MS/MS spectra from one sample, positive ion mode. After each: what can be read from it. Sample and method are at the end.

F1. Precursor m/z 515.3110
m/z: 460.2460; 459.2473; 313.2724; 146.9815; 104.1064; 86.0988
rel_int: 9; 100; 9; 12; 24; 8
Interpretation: Mass differences fit C4H8 to 459.2473. Low-mass fragments fit 104.1064 C5H14NO+. Possible markers: 104.1064 (choline). Retention 374 s.

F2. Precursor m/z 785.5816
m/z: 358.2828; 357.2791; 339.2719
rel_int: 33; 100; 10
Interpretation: Ion formula probably C48H79O8+. What was isolated is the M+2 isotope of that ion. (p = 0.53). Retention 353 s.

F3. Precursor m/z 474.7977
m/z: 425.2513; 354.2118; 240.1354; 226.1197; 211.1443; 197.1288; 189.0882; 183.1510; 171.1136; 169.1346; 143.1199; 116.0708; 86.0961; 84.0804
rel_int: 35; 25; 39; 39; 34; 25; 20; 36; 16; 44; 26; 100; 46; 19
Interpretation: Low-mass fragments fit 169.1346 C9H17N2O+, 116.0708 C5H10NO2+, 86.0961 C5H12N+, 84.0804 C5H10N+. Possible markers: 86.0961 (leucine or isoleucine immonium), 84.0804 (lysine or pipecolate immonium). Retention 144 s.

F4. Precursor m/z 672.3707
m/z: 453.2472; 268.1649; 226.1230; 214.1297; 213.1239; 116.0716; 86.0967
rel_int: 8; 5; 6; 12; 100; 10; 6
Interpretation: Low-mass fragments fit 116.0716 C5H10NO2+, 86.0967 C5H12N+. Retention 156 s.

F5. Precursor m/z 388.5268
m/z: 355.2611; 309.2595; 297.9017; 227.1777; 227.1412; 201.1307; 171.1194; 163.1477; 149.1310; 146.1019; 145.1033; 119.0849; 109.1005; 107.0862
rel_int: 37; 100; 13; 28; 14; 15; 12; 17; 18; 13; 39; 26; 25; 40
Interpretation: Low-mass fragments fit 163.1477 C12H19+, 119.0849 C9H11+, 109.1005 C8H13+, 107.0862 C8H11+. Retention 330 s.

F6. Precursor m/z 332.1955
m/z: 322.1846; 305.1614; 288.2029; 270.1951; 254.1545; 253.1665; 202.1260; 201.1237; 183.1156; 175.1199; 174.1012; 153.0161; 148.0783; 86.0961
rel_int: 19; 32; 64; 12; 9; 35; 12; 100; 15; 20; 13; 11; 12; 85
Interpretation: Low-mass fragments fit 86.0961 C5H12N+. Possible markers: 86.0961 (leucine or isoleucine immonium). Retention 171 s.

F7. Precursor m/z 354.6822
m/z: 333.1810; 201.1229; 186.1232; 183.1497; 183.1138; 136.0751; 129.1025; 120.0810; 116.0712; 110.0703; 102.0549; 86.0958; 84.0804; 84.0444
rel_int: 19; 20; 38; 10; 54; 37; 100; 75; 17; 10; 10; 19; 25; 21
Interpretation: Low-mass fragments fit 120.0810 C8H10N+, 116.0712 C5H10NO2+, 102.0549 C4H8NO2+, 86.0958 C5H12N+, 84.0804 C5H10N+, 84.0444 C4H6NO+. Possible markers: 120.0810 (phenylalanine immonium), 86.0958 (leucine or isoleucine immonium), 84.0804 (lysine or pipecolate immonium). Retention 139 s.

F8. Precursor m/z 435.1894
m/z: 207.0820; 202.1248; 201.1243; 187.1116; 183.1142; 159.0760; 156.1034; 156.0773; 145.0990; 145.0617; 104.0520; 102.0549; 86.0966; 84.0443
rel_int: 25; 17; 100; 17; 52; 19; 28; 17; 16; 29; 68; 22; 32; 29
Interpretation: Low-mass fragments fit 159.0760 C6H11N2O3+, 102.0549 C4H8NO2+, 86.0966 C5H12N+, 84.0443 C4H6NO+. Possible markers: 84.0443 (glutamate or glutamine fragment). Retention 111 s.

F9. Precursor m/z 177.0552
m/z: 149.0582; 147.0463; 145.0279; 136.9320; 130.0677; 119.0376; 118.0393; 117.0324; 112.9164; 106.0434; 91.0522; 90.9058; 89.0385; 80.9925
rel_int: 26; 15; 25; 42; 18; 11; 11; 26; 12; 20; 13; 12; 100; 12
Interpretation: Likely formula C10H8O3 ([M+H]+, ion C10H9O3+). Retention 169 s.

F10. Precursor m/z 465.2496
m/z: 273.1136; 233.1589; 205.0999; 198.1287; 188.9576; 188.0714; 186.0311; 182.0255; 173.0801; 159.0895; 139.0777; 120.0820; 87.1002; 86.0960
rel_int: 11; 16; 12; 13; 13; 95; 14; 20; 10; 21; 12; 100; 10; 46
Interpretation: Ion formula probably C26H33N4O4+. (p = 0.86). Retention 186 s.
Fragment ions: 86.0960 = C5H12N+ | 188.0714 = C11H10NO2+ | 198.1287 = C14H16N+

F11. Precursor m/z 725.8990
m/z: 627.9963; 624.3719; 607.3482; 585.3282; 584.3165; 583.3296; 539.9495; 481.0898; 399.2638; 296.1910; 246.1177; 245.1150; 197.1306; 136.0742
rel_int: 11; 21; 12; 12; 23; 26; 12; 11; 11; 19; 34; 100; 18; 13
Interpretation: Not annotated. Retention 191 s.

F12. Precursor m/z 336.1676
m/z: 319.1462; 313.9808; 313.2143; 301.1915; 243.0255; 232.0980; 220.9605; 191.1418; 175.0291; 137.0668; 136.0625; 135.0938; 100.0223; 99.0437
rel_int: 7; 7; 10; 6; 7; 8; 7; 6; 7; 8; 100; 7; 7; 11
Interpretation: Likely formula C15H21N5O4 ([M+H]+, ion C15H22N5O4+). (p = 0.84). Retention 181 s.
Fragment ions: 99.0437 = C5H7O2+ | 136.0625 = C5H6N5+ | 232.0980 = C13H14NO3+

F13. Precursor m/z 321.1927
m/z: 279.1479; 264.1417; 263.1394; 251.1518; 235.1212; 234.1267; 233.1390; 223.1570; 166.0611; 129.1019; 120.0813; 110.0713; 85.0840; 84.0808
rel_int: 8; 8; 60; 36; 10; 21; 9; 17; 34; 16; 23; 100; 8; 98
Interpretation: Low-mass fragments fit 120.0813 C8H10N+, 84.0808 C5H10N+. Possible markers: 120.0813 (phenylalanine immonium), 84.0808 (lysine or pipecolate immonium). Ranked ion formulas (unconfirmed): C16H25N4O3+ 0.27. Retention 139 s.

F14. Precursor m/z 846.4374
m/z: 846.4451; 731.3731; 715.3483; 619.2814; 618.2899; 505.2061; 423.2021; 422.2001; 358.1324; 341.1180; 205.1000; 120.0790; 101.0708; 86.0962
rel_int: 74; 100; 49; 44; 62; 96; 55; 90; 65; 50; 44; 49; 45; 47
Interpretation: Low-mass fragments fit 101.0708 C4H9N2O+, 86.0962 C5H12N+. Possible markers: 86.0962 (leucine or isoleucine immonium). Retention 164 s.

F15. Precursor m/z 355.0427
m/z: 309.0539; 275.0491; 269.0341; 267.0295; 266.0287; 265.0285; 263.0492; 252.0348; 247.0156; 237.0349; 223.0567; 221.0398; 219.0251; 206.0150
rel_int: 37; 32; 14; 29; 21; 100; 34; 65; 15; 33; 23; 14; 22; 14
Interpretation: Unassigned. Retention 180 s.

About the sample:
Organism or sample type: Bacteroides stercoris
Acquired on: maXis
Study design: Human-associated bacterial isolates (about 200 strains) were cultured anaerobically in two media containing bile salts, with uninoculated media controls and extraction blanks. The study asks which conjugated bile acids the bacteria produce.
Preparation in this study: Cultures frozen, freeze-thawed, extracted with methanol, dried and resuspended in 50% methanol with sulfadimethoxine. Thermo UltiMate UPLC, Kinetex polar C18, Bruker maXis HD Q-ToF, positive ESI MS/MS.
Sample: method: polar C18 reverse phase, positive ESI, maXis Q-ToF; time: 72 h anaerobic incubation; strain: Bacteroides stercoris CC31F; material: bacterial culture; medium: fecal culture medium with bile salts; extract: methanol
Title: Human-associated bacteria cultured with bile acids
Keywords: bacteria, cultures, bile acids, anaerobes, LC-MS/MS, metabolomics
